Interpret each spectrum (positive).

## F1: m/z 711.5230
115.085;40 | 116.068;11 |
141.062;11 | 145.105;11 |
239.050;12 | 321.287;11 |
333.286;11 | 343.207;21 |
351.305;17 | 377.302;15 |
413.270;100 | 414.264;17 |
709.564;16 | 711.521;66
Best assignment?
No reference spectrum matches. No confident formula. Fragments with one fitting formula: 115.085 C5H11N2O+. RT 606 s.

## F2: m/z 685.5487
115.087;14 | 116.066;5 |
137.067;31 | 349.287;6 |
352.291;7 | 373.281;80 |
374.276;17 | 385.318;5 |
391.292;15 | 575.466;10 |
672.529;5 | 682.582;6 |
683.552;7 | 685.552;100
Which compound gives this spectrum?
Best ion formula, uncertain: C40H74N2NaO5+. RT 608 s.
Peak assignments: 115.087 = C5H11N2O+; 137.067 = C5H10N2NaO+; 373.281 = C21H38N2NaO2+; 385.318 = C23H42N2NaO+; 391.292 = C21H40N2NaO3+; 685.552 = C40H74N2NaO5+ precursor
Structure candidates for C40H74N2O5 [M+Na]+, most likely first: Cepaciamide A, CCCCCCCCCCCCCC(CC(=O)NC1CCCNC1=O)OC(=O)C(O)CCC1CC1CCCCCCCCCCCC (20%); CCCCCCCCCCCCCC(CC(=O)NC1CCCNC1=O)OC(=O)C(O)CCCCCCCCC1CC1CCCCCC (7%); none of these (73%)

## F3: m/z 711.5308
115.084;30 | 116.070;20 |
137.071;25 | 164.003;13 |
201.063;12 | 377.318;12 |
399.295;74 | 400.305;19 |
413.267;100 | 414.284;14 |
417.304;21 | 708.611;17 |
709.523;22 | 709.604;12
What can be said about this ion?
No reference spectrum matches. No confident formula. Fragments with one fitting formula: 116.070 C5H10NO2+. RT 608 s.

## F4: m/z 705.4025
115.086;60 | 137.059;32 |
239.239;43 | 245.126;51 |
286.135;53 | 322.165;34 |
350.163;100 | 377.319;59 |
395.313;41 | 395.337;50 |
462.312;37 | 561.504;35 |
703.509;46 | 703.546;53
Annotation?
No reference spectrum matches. No confident formula. Fragments with one fitting formula: 115.086 C5H11N2O+. RT 616 s.

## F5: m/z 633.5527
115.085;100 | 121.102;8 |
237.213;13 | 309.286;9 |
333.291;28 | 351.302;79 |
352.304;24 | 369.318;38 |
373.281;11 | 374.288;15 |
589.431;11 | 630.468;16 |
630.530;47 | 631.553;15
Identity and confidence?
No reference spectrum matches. No confident formula. Fragments with one fitting formula: 121.102 C9H13+, 115.085 C5H11N2O+. RT 617 s.

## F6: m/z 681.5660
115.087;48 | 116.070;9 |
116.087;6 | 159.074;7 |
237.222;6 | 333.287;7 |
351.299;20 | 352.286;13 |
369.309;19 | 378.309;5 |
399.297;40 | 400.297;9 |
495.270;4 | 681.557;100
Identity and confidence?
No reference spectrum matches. No confident formula. Fragments with one fitting formula: 116.070 C5H10NO2+, 115.087 C5H11N2O+. RT 620 s.

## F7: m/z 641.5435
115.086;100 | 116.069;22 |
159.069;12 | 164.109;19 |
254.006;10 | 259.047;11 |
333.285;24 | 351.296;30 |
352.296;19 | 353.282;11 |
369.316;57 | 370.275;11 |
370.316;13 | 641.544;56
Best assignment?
Best ion formula, uncertain: C37H73N2O6+. This scan alone may not settle the call. RT 631 s.

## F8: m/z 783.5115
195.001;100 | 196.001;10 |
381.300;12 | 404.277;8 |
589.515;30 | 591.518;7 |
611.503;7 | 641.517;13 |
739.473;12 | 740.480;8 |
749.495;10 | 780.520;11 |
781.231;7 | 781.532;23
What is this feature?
Best ion formula, uncertain: C41H77NaO10P+. RT 635 s.
Peak assignments: 195.001 = C3H9NaO6P+

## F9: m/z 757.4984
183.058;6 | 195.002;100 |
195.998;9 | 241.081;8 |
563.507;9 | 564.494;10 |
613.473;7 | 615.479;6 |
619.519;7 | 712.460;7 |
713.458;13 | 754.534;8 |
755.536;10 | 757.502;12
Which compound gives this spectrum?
Best ion formula, uncertain: C39H75NaO10P+. RT 635 s.
Peak assignments: 195.002 = C3H9NaO6P+; 563.507 = C36H67O4+; 757.502 = C39H75NaO10P+ precursor

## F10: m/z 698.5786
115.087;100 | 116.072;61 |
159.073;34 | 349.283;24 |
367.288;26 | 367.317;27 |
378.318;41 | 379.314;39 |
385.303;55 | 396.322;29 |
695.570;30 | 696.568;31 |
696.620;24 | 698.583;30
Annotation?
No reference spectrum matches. No confident formula. Fragments with one fitting formula: 116.072 C5H10NO2+, 115.087 C5H11N2O+. RT 635 s.

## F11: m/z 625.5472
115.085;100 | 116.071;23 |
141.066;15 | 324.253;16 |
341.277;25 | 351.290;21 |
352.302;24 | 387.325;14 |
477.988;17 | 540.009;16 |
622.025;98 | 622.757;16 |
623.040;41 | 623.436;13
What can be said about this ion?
Best ion formula, uncertain: C37H73N2O5+. This scan alone may not settle the call. RT 638 s.

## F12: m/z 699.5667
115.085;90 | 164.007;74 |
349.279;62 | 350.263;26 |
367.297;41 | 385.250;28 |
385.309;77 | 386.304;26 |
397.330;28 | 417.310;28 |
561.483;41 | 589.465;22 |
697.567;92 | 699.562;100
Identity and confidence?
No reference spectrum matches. No confident formula. Fragments with one fitting formula: 115.085 C5H11N2O+. RT 640 s.

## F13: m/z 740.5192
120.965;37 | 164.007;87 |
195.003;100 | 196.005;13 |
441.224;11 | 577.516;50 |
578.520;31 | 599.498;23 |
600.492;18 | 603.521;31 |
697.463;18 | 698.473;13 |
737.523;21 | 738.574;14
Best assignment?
Likely formula C39H76NO8P ([M+Na]+, ion C39H76NNaO8P+). RT 646 s.
Peak assignments: 164.007 = C2H8NNaO4P+; 195.003 = C3H9NaO6P+; 599.498 = C37H68NaO4+; 698.473 = C36H70NNaO8P+ (loss of C3H6)

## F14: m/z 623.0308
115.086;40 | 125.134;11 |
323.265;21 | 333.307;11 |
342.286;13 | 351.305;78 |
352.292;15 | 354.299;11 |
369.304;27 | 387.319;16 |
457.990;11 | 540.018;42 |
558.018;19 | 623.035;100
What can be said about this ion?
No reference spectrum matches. No confident formula. Fragments with one fitting formula: 125.134 C9H17+, 115.086 C5H11N2O+. RT 652 s.

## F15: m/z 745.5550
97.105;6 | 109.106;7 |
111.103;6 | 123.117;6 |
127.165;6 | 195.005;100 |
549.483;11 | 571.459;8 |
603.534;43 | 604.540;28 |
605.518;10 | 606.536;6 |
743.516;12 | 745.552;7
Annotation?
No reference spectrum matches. No confident formula. Precursor loses C2H8NO4P to 604.540. Fragments with one fitting formula: 123.117 C9H15+. RT 654 s.

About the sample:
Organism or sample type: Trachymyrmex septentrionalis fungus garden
MS platform: maXis
Sample: method: reverse phase C18, ESI positive, maXis Q-TOF; latitude and longitude as deposited: 34.92 N, 79.35 W; material: fungus garden; extract: dichloromethane-methanol 2:1
Title: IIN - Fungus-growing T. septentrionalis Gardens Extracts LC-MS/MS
